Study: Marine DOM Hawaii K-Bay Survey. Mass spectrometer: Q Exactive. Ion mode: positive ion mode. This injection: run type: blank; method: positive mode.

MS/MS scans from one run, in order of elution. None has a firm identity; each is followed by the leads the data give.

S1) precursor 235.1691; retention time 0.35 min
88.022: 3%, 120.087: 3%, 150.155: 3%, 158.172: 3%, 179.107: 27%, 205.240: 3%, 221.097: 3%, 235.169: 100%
Tentative composition C15H23O2+. Confidence 0.89.
Annotated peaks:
179.107 C11H15O2+ (loss of C4H8)
235.169 C15H23O2+ precursor

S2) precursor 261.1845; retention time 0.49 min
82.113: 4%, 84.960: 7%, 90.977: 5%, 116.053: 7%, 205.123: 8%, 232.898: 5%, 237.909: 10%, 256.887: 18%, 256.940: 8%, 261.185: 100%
Tentative composition C17H25O2+. This scan alone may not settle the call.

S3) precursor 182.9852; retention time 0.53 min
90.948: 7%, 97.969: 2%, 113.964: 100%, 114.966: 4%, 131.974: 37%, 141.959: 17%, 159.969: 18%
Likely inorganic or metal-containing ion. Confidence 0.80.

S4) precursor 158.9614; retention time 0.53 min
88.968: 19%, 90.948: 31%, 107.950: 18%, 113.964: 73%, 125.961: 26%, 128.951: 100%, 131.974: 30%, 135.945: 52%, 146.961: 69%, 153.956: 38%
Likely inorganic or metal-containing ion. Confidence 0.80.

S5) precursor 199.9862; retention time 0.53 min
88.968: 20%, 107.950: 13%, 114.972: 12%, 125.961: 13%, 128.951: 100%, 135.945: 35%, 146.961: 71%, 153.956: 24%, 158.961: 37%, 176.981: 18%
Likely inorganic or metal-containing ion. Confidence 0.80.

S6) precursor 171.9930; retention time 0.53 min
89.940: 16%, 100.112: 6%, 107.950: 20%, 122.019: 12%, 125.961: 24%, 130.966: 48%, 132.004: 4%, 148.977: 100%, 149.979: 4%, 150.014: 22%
Likely inorganic or metal-containing ion. Confidence 0.80.

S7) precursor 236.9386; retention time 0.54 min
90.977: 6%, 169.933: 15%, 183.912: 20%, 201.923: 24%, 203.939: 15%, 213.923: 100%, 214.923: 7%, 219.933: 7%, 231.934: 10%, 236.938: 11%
Likely inorganic or metal-containing ion. Confidence 0.80.

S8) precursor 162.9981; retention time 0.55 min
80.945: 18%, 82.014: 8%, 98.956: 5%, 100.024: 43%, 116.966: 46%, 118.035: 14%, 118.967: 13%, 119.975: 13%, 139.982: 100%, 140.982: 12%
Likely inorganic or metal-containing ion. Confidence 0.80.

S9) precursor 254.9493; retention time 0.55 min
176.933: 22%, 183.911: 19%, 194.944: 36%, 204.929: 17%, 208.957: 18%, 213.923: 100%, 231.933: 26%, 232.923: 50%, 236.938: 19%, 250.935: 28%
Likely inorganic or metal-containing ion. Confidence 0.80.

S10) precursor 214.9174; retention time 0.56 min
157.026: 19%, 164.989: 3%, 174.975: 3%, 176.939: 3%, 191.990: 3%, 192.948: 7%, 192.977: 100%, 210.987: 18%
Likely inorganic or metal-containing ion. Confidence 0.80.

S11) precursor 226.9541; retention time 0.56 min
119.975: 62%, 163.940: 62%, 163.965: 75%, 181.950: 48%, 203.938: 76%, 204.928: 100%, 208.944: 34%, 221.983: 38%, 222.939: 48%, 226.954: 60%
Likely inorganic or metal-containing ion. Confidence 0.80.

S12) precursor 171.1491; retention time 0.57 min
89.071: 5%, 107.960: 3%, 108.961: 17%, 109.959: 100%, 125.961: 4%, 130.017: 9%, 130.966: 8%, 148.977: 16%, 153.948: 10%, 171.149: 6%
Tentative composition C9H19N2O+. This scan alone may not settle the call. Much of the strong signal is not assigned to this ion.

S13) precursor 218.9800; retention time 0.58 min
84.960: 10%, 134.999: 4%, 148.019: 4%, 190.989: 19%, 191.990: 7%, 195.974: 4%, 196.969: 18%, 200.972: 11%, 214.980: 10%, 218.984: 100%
Likely inorganic or metal-containing ion. Confidence 0.80.

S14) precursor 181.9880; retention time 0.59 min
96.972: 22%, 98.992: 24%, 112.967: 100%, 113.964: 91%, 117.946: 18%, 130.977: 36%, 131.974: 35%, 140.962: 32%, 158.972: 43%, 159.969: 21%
Likely inorganic or metal-containing ion. Confidence 0.80.

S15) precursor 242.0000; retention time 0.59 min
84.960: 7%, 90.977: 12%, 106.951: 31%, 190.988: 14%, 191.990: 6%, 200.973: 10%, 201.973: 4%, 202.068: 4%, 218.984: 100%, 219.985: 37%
Likely inorganic or metal-containing ion. Confidence 0.80.

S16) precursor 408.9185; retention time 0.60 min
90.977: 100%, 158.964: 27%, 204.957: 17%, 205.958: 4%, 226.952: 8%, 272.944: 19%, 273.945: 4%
Likely inorganic or metal-containing ion. Confidence 0.80.

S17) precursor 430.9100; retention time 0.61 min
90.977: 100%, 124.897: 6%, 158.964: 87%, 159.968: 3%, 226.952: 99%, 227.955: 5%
Likely inorganic or metal-containing ion. Confidence 0.80.

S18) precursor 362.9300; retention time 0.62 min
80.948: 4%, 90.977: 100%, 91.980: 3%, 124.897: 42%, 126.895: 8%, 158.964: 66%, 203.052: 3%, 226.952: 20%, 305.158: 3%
Likely salt cluster ion: C2H9O10SNa6+. Confidence 0.97.

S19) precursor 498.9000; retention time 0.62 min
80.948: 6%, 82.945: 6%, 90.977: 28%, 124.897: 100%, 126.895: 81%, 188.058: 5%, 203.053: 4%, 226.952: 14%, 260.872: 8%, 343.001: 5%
Likely inorganic or metal-containing ion. Confidence 0.65.

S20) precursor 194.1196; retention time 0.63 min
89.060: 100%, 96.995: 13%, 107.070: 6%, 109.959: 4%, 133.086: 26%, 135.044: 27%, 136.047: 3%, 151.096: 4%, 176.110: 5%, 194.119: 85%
Tentative composition C11H16NO2+. Confidence 0.84.
Annotated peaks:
135.044 C8H7O2+ (loss of C3H9N)
194.119 C11H16NO2+ precursor

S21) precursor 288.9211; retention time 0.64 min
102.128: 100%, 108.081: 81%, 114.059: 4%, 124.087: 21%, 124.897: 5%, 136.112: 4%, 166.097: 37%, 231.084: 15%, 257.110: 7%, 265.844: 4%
Likely inorganic or metal-containing ion. This scan alone may not settle the call. Confidence 0.78.

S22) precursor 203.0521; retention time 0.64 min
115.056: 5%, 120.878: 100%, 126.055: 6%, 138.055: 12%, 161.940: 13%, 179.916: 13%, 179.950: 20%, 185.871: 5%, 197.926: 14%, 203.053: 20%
Tentative composition C6H12NaO6+. The call may need more than this one scan. Much of the strong signal is not assigned to this ion.

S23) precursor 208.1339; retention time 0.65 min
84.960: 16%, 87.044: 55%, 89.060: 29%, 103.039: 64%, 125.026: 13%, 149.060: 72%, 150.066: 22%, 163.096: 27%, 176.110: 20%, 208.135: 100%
Tentative composition C12H18NO2+. Confidence 0.58.
Annotated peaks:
87.044 C4H7O2+
149.060 C9H9O2+ (loss of C3H9N)
208.135 C12H18NO2+ precursor

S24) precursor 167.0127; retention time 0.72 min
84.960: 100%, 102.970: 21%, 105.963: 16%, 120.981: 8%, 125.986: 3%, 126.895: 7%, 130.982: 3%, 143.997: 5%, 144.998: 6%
Likely inorganic or metal-containing ion. Confidence 0.80.

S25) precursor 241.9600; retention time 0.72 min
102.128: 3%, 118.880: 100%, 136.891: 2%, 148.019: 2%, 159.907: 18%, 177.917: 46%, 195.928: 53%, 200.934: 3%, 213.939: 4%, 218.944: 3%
Likely inorganic or metal-containing ion. Confidence 0.80.

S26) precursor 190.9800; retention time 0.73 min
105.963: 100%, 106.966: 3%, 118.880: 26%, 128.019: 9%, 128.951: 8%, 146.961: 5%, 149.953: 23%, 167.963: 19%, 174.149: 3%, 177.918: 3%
Likely inorganic or metal-containing ion. Confidence 0.80.

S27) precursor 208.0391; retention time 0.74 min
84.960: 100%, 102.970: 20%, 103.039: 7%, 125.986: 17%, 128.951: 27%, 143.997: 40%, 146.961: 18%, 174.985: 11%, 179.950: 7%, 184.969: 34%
Likely inorganic or metal-containing ion. Confidence 0.80.

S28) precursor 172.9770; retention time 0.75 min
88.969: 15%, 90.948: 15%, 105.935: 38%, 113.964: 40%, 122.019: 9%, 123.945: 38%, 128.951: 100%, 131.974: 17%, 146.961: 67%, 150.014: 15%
Likely inorganic or metal-containing ion. Confidence 0.80.

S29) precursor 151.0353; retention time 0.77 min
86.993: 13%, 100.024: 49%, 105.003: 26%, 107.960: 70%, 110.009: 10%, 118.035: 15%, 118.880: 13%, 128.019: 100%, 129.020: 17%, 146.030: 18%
Likely magnesium adduct ion: MgC5H7N2O2+. Confidence 0.79.

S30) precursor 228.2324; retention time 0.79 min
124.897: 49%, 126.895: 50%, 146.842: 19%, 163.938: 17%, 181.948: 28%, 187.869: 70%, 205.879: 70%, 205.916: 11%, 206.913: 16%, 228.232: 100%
Likely inorganic or metal-containing ion. This scan alone may not settle the call. Confidence 0.78.
